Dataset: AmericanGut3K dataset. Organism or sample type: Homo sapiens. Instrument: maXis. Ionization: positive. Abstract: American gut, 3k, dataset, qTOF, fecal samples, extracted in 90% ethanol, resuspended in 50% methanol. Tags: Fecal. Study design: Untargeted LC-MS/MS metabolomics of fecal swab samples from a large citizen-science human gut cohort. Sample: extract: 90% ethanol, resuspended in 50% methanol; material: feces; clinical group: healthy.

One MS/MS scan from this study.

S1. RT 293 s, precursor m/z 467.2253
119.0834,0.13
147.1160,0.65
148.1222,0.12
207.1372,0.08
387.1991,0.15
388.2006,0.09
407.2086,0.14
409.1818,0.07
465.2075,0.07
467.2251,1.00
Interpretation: Best ion formula, uncertain: C22H36NaO9+. This scan alone may not settle the call.
Peaks:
m/z 467.2251 precursor
m/z 409.1818 C19H30NaO8+ loss of C3H6O
m/z 207.1372 C13H19O2+
m/z 147.1160 C11H15+
